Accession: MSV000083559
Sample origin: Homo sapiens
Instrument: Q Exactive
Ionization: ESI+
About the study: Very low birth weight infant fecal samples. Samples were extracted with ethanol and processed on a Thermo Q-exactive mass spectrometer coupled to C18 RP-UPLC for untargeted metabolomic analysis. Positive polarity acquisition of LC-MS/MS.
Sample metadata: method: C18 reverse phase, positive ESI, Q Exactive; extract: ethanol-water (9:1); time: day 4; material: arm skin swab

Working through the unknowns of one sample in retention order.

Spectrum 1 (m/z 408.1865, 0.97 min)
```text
85.0286=3
149.0598=2
167.0704=100 = C9H11O3+
168.0738=10
180.0870=2
181.0858=3
193.0855=6 = C11H13O3+
211.0965=16 = C11H15O4+
229.1070=11 = C11H17O5+
230.1110=2
```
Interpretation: [M+NH4]+ of C17H26O10; a weak lead is COc1cc(CC(O)CO)cc(OC)c1OC1OC(CO)C(O)C(O)C1O or something close to it. (p = 0.53).
Ranked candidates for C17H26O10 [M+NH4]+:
  53% COc1cc(CC(O)CO)cc(OC)c1OC1OC(CO)C(O)C(O)C1O
  10% Todatriol glucoside, COc1cc(CC(O)COC2OC(CO)C(O)C(O)C2O)cc(O)c1OC
  6% COc1cc(CC(O)COC2OC(CO)C(O)C(O)C2O)cc(OC)c1O
  31% not listed

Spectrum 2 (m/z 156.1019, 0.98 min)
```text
56.9653=28
71.0495=20 = C4H7O+ loss of C4H7NO
86.0602=45 = C4H8NO+ loss of C4H6O
93.0699=17 = C7H9+ loss of CH5NO2
95.0492=18 = C6H7O+ loss of C2H7NO
95.0855=13 = C7H11+ loss of CH3NO2
97.0648=39 = C6H9O+ loss of C2H5NO
98.0601=100 = C5H8NO+ loss of C3H6O
99.0441=13 = C5H7O2+ loss of C3H7N
111.0441=27 = C6H7O2+ loss of C2H7N
111.0805=57 = C7H11O+ loss of CH3NO
113.9637=26
122.0124=17
139.0753=80 = C8H11O2+ loss of NH3
144.0256=24
151.0391=13
153.0309=29
156.1018=38 = C8H14NO2+ precursor
```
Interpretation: C8H14NO2+; most likely C8H13NO2 as [M+H]+. No structure assigned. (p = 0.83)

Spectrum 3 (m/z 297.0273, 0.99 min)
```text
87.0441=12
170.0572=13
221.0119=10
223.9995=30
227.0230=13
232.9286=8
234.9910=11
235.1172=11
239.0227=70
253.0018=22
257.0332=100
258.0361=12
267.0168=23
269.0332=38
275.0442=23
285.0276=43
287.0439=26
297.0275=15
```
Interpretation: Losses from the precursor: CO to 269.0332, CH2O to 267.0168. By mass alone: 87.0441 C4H7O2+. Formula candidates: C12H10ClN2O5+, score 0.16; C11H10N2O6P+, score 0.13. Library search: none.

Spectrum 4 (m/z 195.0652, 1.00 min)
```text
73.0287=16 = C3H5O2+
89.0598=100
93.0699=12 = C7H9+
107.0492=21 = C7H7O+ loss of C3H4O3
113.9635=13
125.0597=10 = C7H9O2+ loss of C3H2O2
133.0288=12 = C8H5O2+ loss of C2H6O2
133.0860=20
135.0440=48 = C8H7O2+ loss of C2H4O2
137.0599=13 = C8H9O2+ loss of C2H2O2
149.0594=18 = C9H9O2+ loss of CH2O2
149.9614=13
151.0392=15 = C8H7O3+ loss of C2H4O
153.0551=18 = C8H9O3+ loss of C2H2O
165.0546=46 = C9H9O3+ loss of CH2O
172.9525=10
177.0548=12 = C10H9O3+ loss of H2O
195.0644=14 = C10H11O4+ precursor
```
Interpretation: Tentative composition C10H11O4+. (p = 0.78)

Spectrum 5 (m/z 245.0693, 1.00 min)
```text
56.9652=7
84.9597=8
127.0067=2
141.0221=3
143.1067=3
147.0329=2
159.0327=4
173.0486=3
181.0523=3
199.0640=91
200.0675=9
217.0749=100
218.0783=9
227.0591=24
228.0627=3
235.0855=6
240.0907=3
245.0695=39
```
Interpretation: Likely metal adduct ion. (p = 0.85)

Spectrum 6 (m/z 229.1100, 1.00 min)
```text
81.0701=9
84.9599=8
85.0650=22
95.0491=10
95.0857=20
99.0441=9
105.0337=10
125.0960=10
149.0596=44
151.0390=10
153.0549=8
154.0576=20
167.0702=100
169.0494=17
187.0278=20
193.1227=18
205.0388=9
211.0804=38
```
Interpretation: By mass alone: 95.0857 C7H11+, 81.0701 C6H9+. Formula: undetermined. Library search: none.

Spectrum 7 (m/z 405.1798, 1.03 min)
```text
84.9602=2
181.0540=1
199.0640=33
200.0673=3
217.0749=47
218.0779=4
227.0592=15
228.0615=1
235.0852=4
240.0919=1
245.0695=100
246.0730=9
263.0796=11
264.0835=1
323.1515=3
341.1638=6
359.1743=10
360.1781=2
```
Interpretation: Losses from the precursor: CH2O2 to 359.1743. Formula candidates: C16H29N4O6S+, score 0.16. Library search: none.

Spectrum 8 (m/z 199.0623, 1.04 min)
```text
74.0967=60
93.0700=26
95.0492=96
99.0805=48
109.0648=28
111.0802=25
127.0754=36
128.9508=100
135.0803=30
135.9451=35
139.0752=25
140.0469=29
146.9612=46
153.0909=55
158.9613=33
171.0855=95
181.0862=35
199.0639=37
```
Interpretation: By mass alone: 93.0700 C7H9+. Formula: undetermined. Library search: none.

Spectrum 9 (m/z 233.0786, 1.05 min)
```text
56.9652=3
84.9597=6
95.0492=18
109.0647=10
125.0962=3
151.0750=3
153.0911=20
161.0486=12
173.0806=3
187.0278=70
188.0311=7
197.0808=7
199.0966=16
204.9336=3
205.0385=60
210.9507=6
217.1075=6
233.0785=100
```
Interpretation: Tentative composition C11H14NaO4+. A better scan would help confirm this. Some main peaks are unassigned, so the spectrum may be mixed.

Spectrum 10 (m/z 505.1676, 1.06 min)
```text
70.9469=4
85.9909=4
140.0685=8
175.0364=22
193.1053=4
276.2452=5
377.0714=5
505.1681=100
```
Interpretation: Composition C23H30NaO11+; not identified further. A better scan would help confirm this.

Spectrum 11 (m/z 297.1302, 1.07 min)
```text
81.0692=1
84.9596=3
87.0442=9 = C4H7O2+
99.0436=2
103.0392=2
114.0915=18
142.0605=2
156.0111=6
170.0574=54 = C8H10O4+•
204.9330=2
232.9284=9
250.9383=3
273.0276=2
297.1300=100 = C13H22NaO6+ precursor
```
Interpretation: Tentative composition C13H22NaO6+. This ion alone may not settle the call. (p = 0.57)

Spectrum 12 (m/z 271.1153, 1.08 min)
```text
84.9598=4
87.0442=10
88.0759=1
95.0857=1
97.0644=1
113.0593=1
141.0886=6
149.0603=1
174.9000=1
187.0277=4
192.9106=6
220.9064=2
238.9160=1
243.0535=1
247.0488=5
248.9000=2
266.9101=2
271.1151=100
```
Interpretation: Tentative composition C11H20NaO6+. This ion alone may not settle the call.

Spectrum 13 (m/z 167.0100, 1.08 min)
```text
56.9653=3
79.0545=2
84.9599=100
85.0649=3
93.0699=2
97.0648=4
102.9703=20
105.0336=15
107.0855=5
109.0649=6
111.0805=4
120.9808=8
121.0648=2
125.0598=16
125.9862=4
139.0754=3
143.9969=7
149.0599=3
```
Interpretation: Likely calcium adduct ion: CaC3H8N2O2Na+. (p = 0.86)

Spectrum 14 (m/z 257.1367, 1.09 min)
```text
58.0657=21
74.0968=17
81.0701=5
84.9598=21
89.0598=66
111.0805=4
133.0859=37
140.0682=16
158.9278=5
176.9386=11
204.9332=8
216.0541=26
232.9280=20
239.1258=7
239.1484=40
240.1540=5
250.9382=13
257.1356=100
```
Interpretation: Losses from the precursor: H2O to 239.1258. By mass alone: 89.0598 C4H9O2+, 81.0701 C6H9+, 74.0968 C4H12N+, 58.0657 C3H8N+. Possible markers: 89.0598 (polyethylene glycol unit). Formula: undetermined. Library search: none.

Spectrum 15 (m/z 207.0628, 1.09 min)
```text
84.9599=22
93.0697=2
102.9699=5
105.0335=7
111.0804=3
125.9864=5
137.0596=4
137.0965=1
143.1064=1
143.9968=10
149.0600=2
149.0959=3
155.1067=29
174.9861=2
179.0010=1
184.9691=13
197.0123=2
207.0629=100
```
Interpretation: Composition C9H12NaO4+; not identified further. This ion alone may not settle the call.

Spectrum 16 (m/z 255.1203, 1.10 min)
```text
84.9597=8
87.0440=9 = C4H7O2+
89.0598=100 = C4H9O2+
133.0858=59 = C6H13O3+
149.0601=4
151.0967=5 = C6H15O4+
158.9275=6
170.0260=5
176.9384=6
177.1120=8 = C8H17O4+ loss of C3H3NaO
204.9336=6
213.9230=7
214.0159=7
232.0273=7
232.9280=19
239.1489=59
250.9391=10
255.1201=45 = C11H20NaO5+ precursor
```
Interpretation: C11H20NaO5+; most likely C11H20O5 as [M+Na]+. No structure assigned. A better scan would help confirm this. (p = 0.74)

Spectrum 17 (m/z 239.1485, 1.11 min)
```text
59.0496=9 = C3H7O+
84.9598=11
89.0597=100 = C4H9O2+
90.0629=4
105.0335=18 = C7H5O+
133.0858=35 = C6H13O3+
134.0892=2
151.0962=3
163.0754=19
164.0786=2
177.1119=3
188.0593=4
195.1223=3
198.0435=5
216.0544=28
217.0580=2
234.0647=4
239.1491=7 = C10H23O6+ precursor
```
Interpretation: [M+H]+ of C10H22O6; probably pentaethylene glycol, OCCOCCOCCOCCOCCO or a near isomer. Class: Organooxygen compounds. (p = 0.71).
Ranked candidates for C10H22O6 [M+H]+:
  44% pentaethylene glycol, OCCOCCOCCOCCOCCO
  56% not listed

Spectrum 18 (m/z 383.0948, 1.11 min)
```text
85.0286=54 = C4H5O2+
97.0285=10 = C5H5O2+
103.0389=51 = C4H7O3+
109.0282=6 = C6H5O2+
114.0913=10
127.0390=73 = C6H7O3+
132.8942=5
136.0716=4
140.0682=47
145.0494=34 = C6H9O4+
163.0605=25 = C6H11O5+
185.0422=26 = C6H10NaO5+
187.0612=7 = C8H11O5+
197.9124=5
221.0424=22 = C9H10NaO5+
295.1734=6
383.0943=100 = C15H20NaO10+ precursor
```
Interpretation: C15H20NaO10+; most likely C15H20O10 as [M+Na]+. No structure assigned. (p = 0.73)

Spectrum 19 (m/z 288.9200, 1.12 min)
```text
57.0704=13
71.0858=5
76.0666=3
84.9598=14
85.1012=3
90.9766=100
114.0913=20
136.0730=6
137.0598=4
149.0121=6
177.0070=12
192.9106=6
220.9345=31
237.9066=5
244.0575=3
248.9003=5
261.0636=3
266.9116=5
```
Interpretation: Likely inorganic or metal-containing ion. A better scan would help confirm this. (p = 0.76)

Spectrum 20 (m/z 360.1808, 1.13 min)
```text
66.0922=3
89.9020=3
100.9421=3
105.0334=41 = C7H5O+
114.0911=4
140.0464=12 = C7H8O3+•
149.0598=8 = C9H9O2+
155.0699=11 = C8H11O3+
163.0754=100 = C10H11O2+
164.0781=5
198.9114=3
199.0605=14 = C9H11O5+
215.2217=3
224.7659=3
```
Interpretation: Tentative composition C20H26NO5+. (p = 0.81).
Ranked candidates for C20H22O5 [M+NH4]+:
  31% Di(propylene glycol) dibenzoate, CC(COCC(C)OC(=O)c1ccccc1)OC(=O)c1ccccc1
  10% 2-(2-benzoyloxypropoxy)propyl benzoate, CC(COC(=O)c1ccccc1)OCC(C)OC(=O)c1ccccc1
  9% 3-(3-benzoyloxypropoxy)propyl benzoate, O=C(OCCCOCCCOC(=O)c1ccccc1)c1ccccc1
  4% 2-(1-benzoyloxypropan-2-yloxy)propyl benzoate, CC(COC(=O)c1ccccc1)OC(C)COC(=O)c1ccccc1
  46% not listed

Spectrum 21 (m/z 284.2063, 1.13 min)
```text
89.0598=73 = C4H9O2+
90.0631=4
107.0705=1
133.0859=57 = C6H13O3+
134.0892=4
151.0966=6 = C6H15O4+
177.1122=9
195.1229=3
239.1489=100 = C10H23O6+ loss of C2H7N
240.1524=13
284.2066=2 = C12H30NO6+ precursor
```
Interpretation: [M+NH4]+ of C12H26O6; best candidate, uncertain: 3,6,9,12,15-Pentaoxaheptadecan-1-ol, CCOCCOCCOCCOCCOCCO. (p = 0.55).
Ranked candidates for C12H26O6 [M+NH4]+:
  55% 3,6,9,12,15-Pentaoxaheptadecan-1-ol, CCOCCOCCOCCOCCOCCO
  45% not listed

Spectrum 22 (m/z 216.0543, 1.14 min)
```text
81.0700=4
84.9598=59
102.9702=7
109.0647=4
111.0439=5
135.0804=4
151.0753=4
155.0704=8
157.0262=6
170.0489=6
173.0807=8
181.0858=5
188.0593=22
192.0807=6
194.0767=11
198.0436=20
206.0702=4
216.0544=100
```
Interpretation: Likely calcium adduct ion: CaC8H13N2ONa+. (p = 0.56)

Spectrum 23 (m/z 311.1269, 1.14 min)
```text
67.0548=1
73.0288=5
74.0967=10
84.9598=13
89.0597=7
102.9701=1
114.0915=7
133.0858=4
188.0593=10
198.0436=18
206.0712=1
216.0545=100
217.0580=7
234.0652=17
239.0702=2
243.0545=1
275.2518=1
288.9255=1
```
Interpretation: By mass alone: 89.0597 C4H9O2+, 74.0967 C4H12N+, 73.0288 C3H5O2+. Formula: undetermined. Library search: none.

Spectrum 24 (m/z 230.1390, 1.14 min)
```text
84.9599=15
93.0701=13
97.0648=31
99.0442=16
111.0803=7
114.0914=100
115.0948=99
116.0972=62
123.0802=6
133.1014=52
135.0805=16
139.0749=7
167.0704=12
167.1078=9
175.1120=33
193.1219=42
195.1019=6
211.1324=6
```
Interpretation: Tentative composition C11H20NO4+.

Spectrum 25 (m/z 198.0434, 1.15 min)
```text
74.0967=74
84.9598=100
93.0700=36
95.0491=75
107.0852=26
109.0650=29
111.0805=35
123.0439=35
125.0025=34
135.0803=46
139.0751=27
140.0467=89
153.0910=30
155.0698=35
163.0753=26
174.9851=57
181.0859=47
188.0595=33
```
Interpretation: By mass alone: 93.0700 C7H9+, 74.0967 C4H12N+. Formula: undetermined. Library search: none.
